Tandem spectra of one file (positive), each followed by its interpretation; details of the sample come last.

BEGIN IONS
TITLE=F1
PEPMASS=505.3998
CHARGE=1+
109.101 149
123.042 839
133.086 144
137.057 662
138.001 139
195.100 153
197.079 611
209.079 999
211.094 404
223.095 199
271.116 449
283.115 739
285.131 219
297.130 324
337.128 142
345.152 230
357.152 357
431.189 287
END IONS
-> Low-mass fragments fit 109.101 C8H13+. Eluted at 31.3 min.

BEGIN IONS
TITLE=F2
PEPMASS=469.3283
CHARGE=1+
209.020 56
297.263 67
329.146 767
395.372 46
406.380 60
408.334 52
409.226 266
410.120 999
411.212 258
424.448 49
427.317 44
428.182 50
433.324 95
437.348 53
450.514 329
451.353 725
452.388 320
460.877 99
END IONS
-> Ion formula probably C28H46NaO4+. Another ion of the same compound would help confirm this. Some main peaks are unassigned, so the spectrum may be mixed. Eluted at 31.7 min.

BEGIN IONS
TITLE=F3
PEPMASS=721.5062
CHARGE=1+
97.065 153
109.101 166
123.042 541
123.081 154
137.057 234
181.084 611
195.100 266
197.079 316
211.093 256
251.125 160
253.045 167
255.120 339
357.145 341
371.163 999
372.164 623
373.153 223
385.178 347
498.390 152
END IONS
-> Low-mass fragments fit 123.081 C8H11O+, 109.101 C8H13+. Eluted at 31.6 min.

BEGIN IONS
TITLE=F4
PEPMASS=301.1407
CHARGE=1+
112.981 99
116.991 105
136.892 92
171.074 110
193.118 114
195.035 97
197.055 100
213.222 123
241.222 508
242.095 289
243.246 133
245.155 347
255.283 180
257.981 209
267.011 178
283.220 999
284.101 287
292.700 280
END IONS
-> Ion formula probably C16H22NaO4+. A better scan would help confirm this. Some main peaks are unassigned, so the spectrum may be mixed. Eluted at 31.3 min.

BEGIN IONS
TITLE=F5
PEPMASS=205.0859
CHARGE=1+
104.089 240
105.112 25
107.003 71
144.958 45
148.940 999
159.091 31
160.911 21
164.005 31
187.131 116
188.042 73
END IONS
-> Ion formula probably C12H13O3+. A better scan would help confirm this. Some main peaks are unassigned, so the spectrum may be mixed. Eluted at 31.6 min.

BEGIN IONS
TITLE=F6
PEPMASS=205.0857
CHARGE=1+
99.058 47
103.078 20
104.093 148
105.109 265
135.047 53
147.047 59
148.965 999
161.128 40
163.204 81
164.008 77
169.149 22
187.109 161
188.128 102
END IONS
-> Ion formula probably C12H13O3+. A better scan would help confirm this. Some main peaks are unassigned, so the spectrum may be mixed. Eluted at 31.3 min.

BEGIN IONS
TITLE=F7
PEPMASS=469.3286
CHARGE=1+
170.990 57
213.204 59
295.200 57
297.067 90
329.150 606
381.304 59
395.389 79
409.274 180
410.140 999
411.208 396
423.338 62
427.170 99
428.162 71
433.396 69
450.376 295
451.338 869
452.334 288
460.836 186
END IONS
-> Ion formula probably C28H46NaO4+. Another ion of the same compound would help confirm this. Some main peaks are unassigned, so the spectrum may be mixed. Eluted at 31.6 min.

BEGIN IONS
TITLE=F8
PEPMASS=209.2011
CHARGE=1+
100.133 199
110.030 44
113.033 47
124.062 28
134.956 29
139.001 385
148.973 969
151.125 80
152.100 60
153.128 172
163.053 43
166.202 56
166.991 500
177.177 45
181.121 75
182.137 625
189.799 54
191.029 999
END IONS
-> Reads as siloxane background ion. A better scan would help confirm this. Eluted at 31.2 min.

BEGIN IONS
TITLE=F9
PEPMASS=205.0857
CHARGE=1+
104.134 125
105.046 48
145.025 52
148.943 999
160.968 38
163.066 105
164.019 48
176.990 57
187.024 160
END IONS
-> Ion formula probably C12H13O3+. A better scan would help confirm this. Some main peaks are unassigned, so the spectrum may be mixed. Eluted at 31.7 min.

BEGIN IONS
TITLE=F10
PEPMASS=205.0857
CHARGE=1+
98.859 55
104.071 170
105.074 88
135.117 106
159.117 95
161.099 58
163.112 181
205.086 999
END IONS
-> Ion formula probably C12H13O3+. A better scan would help confirm this. Eluted at 31.9 min.

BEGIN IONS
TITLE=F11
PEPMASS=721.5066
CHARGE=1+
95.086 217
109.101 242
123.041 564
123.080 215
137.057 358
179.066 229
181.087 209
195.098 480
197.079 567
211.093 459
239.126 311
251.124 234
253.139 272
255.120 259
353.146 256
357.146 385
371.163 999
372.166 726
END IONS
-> Low-mass fragments fit 109.101 C8H13+, 95.086 C7H11+. Eluted at 31.3 min.

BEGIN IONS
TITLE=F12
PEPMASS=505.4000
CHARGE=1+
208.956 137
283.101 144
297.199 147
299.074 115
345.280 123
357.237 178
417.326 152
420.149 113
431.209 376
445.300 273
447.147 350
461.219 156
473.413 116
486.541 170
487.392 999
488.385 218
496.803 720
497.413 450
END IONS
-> Losses from the precursor: H2O to 487.392. Ion formula probably C30H53N2O4+. Some main peaks are unassigned, so the spectrum may be mixed. Eluted at 31.8 min.

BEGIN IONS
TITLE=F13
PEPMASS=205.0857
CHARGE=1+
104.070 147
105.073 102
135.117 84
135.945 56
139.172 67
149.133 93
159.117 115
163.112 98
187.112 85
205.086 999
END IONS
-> Ion formula probably C12H13O3+. A better scan would help confirm this. Eluted at 31.7 min.

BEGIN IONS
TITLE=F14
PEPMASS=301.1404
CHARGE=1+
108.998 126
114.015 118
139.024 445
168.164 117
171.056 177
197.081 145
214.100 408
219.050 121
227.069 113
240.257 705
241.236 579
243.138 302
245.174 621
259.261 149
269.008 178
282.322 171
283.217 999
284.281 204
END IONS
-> Ion formula probably C16H22NaO4+. A better scan would help confirm this. Some main peaks are unassigned, so the spectrum may be mixed. Eluted at 31.1 min.

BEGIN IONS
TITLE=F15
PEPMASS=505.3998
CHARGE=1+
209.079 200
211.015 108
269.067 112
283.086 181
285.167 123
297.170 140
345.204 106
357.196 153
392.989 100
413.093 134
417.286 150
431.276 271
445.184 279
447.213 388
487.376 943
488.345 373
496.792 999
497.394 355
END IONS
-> Ion formula probably C30H53N2O4+. A better scan would help confirm this. Some main peaks are unassigned, so the spectrum may be mixed. Eluted at 31.1 min.

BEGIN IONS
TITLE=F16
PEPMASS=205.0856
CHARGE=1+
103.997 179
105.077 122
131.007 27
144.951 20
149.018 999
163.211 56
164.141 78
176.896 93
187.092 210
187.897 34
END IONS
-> Ion formula probably C12H13O3+. Some main peaks are unassigned, so the spectrum may be mixed. Eluted at 31.4 min.

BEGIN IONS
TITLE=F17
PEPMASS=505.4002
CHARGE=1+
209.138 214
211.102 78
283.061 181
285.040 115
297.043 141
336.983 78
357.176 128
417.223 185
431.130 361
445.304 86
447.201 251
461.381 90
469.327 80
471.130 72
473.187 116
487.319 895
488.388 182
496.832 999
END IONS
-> Ion formula probably C30H53N2O4+. A better scan would help confirm this. Some main peaks are unassigned, so the spectrum may be mixed. Eluted at 31.5 min.

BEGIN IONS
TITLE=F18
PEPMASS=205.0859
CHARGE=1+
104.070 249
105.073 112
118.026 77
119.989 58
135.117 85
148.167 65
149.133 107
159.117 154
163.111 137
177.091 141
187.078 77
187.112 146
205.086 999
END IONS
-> Losses from the precursor: CO to 177.091. Ion formula probably C12H13O3+. A better scan would help confirm this. Eluted at 31.6 min.

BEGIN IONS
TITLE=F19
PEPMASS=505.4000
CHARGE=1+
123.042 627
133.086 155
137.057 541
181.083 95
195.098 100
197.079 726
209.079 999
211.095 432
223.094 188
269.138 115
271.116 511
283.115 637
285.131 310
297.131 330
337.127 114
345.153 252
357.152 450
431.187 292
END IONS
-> Ion formula probably C30H53N2O4+. A better scan would help confirm this. Some main peaks are unassigned, so the spectrum may be mixed. Eluted at 31.8 min.

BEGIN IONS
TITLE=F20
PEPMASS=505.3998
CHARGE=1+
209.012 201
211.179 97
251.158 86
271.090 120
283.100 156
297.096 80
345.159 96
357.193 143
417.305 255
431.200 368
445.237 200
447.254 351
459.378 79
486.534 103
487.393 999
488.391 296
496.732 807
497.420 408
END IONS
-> Losses from the precursor: H2O to 487.393. Ion formula probably C30H53N2O4+. Some main peaks are unassigned, so the spectrum may be mixed. Eluted at 31.7 min.

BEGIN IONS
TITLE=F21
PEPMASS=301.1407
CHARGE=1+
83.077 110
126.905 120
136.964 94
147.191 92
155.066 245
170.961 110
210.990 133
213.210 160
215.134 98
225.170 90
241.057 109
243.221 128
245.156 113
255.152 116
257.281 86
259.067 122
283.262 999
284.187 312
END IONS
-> Ion formula probably C16H22NaO4+. A better scan would help confirm this. Some main peaks are unassigned, so the spectrum may be mixed. Eluted at 31.6 min.

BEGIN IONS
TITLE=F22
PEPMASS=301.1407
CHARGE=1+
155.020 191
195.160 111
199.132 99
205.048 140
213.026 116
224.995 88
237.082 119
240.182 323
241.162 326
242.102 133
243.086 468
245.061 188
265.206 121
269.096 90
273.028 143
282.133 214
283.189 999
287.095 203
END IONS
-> Ion formula probably C16H22NaO4+. A better scan would help confirm this. Some main peaks are unassigned, so the spectrum may be mixed. Eluted at 31.8 min.

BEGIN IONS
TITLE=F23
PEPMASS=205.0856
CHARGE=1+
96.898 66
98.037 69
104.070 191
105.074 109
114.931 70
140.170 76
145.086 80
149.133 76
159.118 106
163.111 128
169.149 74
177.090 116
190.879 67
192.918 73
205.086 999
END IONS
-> Losses from the precursor: CO to 177.090. Ion formula probably C12H13O3+. A better scan would help confirm this. Eluted at 31.4 min.

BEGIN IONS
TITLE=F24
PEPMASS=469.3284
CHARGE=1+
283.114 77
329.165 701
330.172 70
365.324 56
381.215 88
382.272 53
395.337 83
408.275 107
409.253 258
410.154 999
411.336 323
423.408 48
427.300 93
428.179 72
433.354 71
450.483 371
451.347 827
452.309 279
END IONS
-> Ion formula probably C28H46NaO4+. Another ion of the same compound would help confirm this. Eluted at 31.2 min.

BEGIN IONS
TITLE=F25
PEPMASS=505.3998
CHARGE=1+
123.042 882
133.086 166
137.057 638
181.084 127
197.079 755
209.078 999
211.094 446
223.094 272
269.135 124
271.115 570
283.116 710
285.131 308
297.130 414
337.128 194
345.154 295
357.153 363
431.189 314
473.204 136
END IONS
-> Ion formula probably C30H53N2O4+. A better scan would help confirm this. Some main peaks are unassigned, so the spectrum may be mixed. Eluted at 31.6 min.

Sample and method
Instrument: LTQ Velos ETD
Study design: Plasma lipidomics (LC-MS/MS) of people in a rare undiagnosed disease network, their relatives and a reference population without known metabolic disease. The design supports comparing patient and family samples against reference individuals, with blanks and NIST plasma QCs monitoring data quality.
Method: LC-MS/MS lipidomics positive mode
Run type: blank
Data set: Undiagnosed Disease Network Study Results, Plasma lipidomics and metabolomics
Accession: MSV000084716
